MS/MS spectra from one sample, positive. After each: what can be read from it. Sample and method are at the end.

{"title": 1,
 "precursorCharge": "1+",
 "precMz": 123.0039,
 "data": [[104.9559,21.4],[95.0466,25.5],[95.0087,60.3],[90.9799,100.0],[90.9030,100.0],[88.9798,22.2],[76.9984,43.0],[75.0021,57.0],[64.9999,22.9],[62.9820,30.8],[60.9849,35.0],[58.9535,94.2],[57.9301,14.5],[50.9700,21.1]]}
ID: Losses from the precursor: CO to 95.0087, CH2O2 to 76.9984, C2H4O2 to 62.9820. It comes off at 7.2 min.

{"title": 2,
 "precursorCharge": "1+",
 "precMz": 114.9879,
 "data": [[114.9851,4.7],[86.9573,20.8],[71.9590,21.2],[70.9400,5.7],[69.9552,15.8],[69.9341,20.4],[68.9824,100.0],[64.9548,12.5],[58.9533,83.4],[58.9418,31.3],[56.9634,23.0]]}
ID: Reads as inorganic or metal-containing ion. (p = 0.80). It comes off at 7.2 min.

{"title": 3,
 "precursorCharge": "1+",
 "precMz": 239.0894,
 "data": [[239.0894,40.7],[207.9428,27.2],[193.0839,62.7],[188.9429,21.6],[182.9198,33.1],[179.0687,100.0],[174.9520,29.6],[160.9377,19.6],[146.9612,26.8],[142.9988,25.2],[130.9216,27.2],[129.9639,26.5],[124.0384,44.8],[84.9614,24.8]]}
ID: Tentative composition C10H16NaO5+. Some main peaks are unassigned, so the spectrum may be mixed. It comes off at 7.2 min.

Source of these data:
Organism or sample type: Mus musculus
Acquired on: 6545 Q-TOF LC/MS
Latitude and longitude as deposited: 40.00 N, 83.02 W
Extract: chloroform-methanol-water (1:3:1)
Treatment: untreated control
Health: healthy
Material: bronchoalveolar lavage fluid
Data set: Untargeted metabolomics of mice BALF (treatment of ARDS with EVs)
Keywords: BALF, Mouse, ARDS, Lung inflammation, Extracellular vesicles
